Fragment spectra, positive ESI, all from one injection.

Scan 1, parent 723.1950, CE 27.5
382.0843 Th / 0.04
381.0786 Th / 1.00 = C15H18NaO10+
218.0879 Th / 0.02
118.0860 Th / 0.13
Assignment: Tentative composition C27H40NaO21+.

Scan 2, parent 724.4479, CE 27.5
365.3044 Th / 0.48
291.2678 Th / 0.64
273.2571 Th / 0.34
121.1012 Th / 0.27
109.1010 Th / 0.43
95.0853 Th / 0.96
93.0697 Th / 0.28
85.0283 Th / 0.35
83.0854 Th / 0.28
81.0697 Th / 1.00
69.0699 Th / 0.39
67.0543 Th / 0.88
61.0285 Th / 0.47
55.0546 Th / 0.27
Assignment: Formula candidates: C35H66NO14+, score 0.68. Under C35H66NO14+: peaks explained: 365.3044 C23H41O3+, 291.2678 C20H35O+, 273.2571 C20H33+, 121.1012 C9H13+, 109.1010 C8H13+, 95.0853 C7H11+, 93.0697 C7H9+, 85.0283 C4H5O2+, 83.0854 C6H11+, 81.0697 C6H9+, 69.0699 C5H9+, 67.0543 C5H7+, 61.0285 C2H5O2+, 55.0546 C4H7+.

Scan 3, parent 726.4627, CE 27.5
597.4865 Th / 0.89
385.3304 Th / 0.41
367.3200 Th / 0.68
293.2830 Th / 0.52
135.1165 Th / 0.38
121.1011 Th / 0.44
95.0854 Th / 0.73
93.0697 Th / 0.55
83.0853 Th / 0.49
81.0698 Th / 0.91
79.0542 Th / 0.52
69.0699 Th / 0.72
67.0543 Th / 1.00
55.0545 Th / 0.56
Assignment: Small ions: 135.1165 C10H15+, 121.1011 C9H13+, 95.0854 C7H11+, 93.0697 C7H9+, 83.0853 C6H11+, 81.0698 C6H9+, 79.0542 C6H7+, 69.0699 C5H9+, 67.0543 C5H7+, 55.0545 C4H7+.

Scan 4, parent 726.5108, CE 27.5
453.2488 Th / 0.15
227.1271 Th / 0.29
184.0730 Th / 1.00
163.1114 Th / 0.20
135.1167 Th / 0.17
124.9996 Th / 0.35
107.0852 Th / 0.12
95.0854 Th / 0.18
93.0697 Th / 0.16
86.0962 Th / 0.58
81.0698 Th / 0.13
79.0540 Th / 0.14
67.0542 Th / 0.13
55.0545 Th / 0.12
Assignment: Small ions: 163.1114 C11H15O+, 135.1167 C10H15+, 107.0852 C8H11+, 95.0854 C7H11+, 93.0697 C7H9+, 86.0962 C5H12N+, 81.0698 C6H9+, 79.0540 C6H7+, 67.0542 C5H7+, 55.0545 C4H7+.

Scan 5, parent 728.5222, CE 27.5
599.5025 Th / 0.70 = C39H67O4+
184.0731 Th / 1.00 = C5H15NO4P+
124.9997 Th / 0.37 = C2H6O4P+
112.9997 Th / 0.11 = CH6O4P+
109.1009 Th / 0.11 = C8H13+
95.0853 Th / 0.33 = C7H11+
93.0697 Th / 0.13 = C7H9+
91.0541 Th / 0.11 = C7H7+
86.0963 Th / 0.47 = C5H12N+
81.0697 Th / 0.47 = C6H9+
79.0541 Th / 0.17 = C6H7+
69.0699 Th / 0.15 = C5H9+
67.0543 Th / 0.48 = C5H7+
55.0545 Th / 0.13 = C4H7+
Assignment: Tentative composition C40H75NO8P+.

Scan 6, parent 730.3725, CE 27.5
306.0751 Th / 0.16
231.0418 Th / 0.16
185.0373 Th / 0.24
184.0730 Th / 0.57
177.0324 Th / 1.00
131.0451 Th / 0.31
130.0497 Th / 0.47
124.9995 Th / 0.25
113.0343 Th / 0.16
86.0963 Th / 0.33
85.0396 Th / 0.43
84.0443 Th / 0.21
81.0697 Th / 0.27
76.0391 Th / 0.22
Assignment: Small ions: 130.0497 C5H8NO3+, 113.0343 C4H5N2O2+, 86.0963 C5H12N+, 85.0396 C3H5N2O+, 84.0443 C4H6NO+, 81.0697 C6H9+, 76.0391 C2H6NO2+. Possible markers: 84.0443 (glutamate or glutamine fragment).

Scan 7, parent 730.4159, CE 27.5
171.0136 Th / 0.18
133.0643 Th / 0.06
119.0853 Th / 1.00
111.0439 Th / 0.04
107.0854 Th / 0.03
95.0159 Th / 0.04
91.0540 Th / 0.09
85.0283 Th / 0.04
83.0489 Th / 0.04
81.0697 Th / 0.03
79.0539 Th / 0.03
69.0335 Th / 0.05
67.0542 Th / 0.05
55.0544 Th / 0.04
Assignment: Formula candidates: C40H60NO11+, score 0.72. Under C40H60NO11+: fragments: 171.0136 C3H7O8+, 133.0643 C9H9O+, 119.0853 C9H11+, 91.0540 C7H7+, 69.0335 C4H5O+, 67.0542 C5H7+, 55.0544 C4H7+.

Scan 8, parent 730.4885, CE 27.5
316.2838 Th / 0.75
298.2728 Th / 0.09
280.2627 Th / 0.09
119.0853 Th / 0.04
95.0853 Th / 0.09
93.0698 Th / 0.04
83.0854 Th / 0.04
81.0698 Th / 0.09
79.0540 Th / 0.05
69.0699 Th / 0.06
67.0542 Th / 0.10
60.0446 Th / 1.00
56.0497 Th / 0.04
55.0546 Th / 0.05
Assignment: Formula candidates: C42H68NO9+, score 0.79. Top candidate: [M+H]+ of C42H67NO9. Under C42H68NO9+: assigned ions: 316.2838 C18H38NO3+, 298.2728 C18H36NO2+, 280.2627 C18H34NO+, 95.0853 C7H11+, 93.0698 C7H9+, 83.0854 C6H11+, 81.0698 C6H9+, 79.0540 C6H7+, 69.0699 C5H9+, 67.0542 C5H7+, 60.0446 C2H6NO+, 56.0497 C3H6N+, 55.0546 C4H7+.

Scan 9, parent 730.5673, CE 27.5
601.5163 Th / 0.48
320.2585 Th / 0.32 = C20H34NO2+
306.2788 Th / 0.33 = C20H36NO+
177.1118 Th / 0.21 = C8H17O4+
133.0858 Th / 0.43 = C6H13O3+
95.0854 Th / 0.32 = C7H11+
89.0595 Th / 1.00 = C4H9O2+
85.1010 Th / 0.25 = C6H13+
81.0697 Th / 0.42 = C6H9+
71.0854 Th / 0.51 = C5H11+
69.0698 Th / 0.28 = C5H9+
67.0543 Th / 0.43 = C5H7+
57.0701 Th / 0.59 = C4H9+
55.0545 Th / 0.26 = C4H7+
Assignment: Tentative composition C37H80NO12+. Likely class: Organooxygen compounds.

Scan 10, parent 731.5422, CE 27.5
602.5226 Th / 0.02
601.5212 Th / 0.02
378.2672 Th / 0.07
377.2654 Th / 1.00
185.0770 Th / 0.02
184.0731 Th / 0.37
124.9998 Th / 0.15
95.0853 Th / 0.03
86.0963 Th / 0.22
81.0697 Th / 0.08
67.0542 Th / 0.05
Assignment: Small ions: 86.0963 C5H12N+, 81.0697 C6H9+, 67.0542 C5H7+.

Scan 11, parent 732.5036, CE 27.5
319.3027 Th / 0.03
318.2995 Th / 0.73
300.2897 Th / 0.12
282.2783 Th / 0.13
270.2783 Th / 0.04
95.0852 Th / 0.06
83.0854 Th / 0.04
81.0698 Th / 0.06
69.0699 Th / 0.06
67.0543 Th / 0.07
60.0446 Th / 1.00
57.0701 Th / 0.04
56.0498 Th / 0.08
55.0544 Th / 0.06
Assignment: Formula candidates: C42H70NO9+, score 0.77. Top candidate: [M+H]+ of C42H69NO9. Under C42H70NO9+: peaks explained: 318.2995 C18H40NO3+, 300.2897 C18H38NO2+, 282.2783 C18H36NO+, 270.2783 C17H36NO+, 95.0852 C7H11+, 81.0698 C6H9+, 69.0699 C5H9+, 67.0543 C5H7+, 60.0446 C2H6NO+, 57.0701 C4H9+, 56.0498 C3H6N+, 55.0544 C4H7+.

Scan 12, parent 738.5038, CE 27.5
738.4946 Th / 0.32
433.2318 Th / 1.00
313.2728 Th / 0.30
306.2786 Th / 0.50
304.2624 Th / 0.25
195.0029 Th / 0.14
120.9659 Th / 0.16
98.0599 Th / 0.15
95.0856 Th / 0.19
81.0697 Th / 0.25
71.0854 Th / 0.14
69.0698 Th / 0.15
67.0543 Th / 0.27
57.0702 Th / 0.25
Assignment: Formula candidates: C39H74NNaO8P+, score 0.20. Small ions: 98.0599 C5H8NO+, 95.0856 C7H11+, 81.0697 C6H9+, 71.0854 C5H11+, 69.0698 C5H9+, 67.0543 C5H7+, 57.0702 C4H9+.

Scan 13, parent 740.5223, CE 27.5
337.2730 Th / 0.04 = C21H37O3+
307.2819 Th / 0.06
306.2786 Th / 1.00 = C20H36NO+
109.1012 Th / 0.02
98.0599 Th / 0.14 = C5H8NO+
95.0853 Th / 0.07 = C7H11+
93.0697 Th / 0.02
85.0521 Th / 0.02
83.0854 Th / 0.03
81.0698 Th / 0.09 = C6H9+
79.0541 Th / 0.02
69.0699 Th / 0.09 = C5H9+
67.0543 Th / 0.11 = C5H7+
55.0546 Th / 0.08 = C4H7+
Assignment: [M+H]+ of C41H74NO8P; a weak lead is LNAPE 18:2/N-18:2, CCCCCC=CCC=CCCCCCCCC(=O)NCCOP(=O)(O)OCC(O)COC(=O)CCCCCCCC=CCC=CCCCCC or something close to it. Likely class: Glycerophospholipids.
Possible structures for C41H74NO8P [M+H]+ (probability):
- 0.61 LNAPE 18:2/N-18:2, CCCCCC=CCC=CCCCCCCCC(=O)NCCOP(=O)(O)OCC(O)COC(=O)CCCCCCCC=CCC=CCCCCC
- 0.39 none of these

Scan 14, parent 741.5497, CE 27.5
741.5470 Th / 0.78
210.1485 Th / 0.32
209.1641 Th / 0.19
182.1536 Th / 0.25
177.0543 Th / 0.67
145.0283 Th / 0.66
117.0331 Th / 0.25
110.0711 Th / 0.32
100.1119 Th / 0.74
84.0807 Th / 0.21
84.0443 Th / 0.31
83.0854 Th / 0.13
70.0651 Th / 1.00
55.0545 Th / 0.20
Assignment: Small ions: 110.0711 C5H8N3+, 100.1119 C6H14N+, 84.0807 C5H10N+, 84.0443 C4H6NO+, 83.0854 C6H11+, 70.0651 C4H8N+, 55.0545 C4H7+. Possible markers: 110.0711 (histidine immonium), 84.0807 (lysine or pipecolate immonium), 84.0443 (glutamate or glutamine fragment).

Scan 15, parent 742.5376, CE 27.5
599.5018 Th / 0.09 = C39H67O4+
309.2982 Th / 0.06
308.2942 Th / 1.00 = C20H38NO+
307.2819 Th / 0.14
306.2786 Th / 0.65 = C20H36NO+
184.0731 Th / 0.23 = C5H15NO4P+
124.9997 Th / 0.09 = C2H6O4P+
98.0599 Th / 0.19 = C5H8NO+
95.0854 Th / 0.12 = C7H11+
86.0963 Th / 0.12 = C5H12N+
81.0697 Th / 0.16 = C6H9+
69.0699 Th / 0.16 = C5H9+
67.0543 Th / 0.16 = C5H7+
55.0545 Th / 0.15 = C4H7+
Assignment: Likely LNAPE 36:3|LNAPE 18:2/N-18:1, CCCCCC=CCC=CCCCCCCCC(=O)OCC(O)COP(=O)(O)OCCNC(=O)CCCCCCCC=CCCCCCCCC or a close isomer (C41H76NO8P, [M+H]+). Likely class: Glycerophospholipids.
Possible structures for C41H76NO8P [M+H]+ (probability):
- 0.38 LNAPE 36:3|LNAPE 18:2/N-18:1, CCCCCC=CCC=CCCCCCCCC(=O)OCC(O)COP(=O)(O)OCCNC(=O)CCCCCCCC=CCCCCCCCC
- 0.62 none of these

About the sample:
Source given for the study: Triticum aestivum
MS platform: Q Exactive
Dataset: Reference metabolome of Triticum aestivum, several tissues, redundant spectra removed
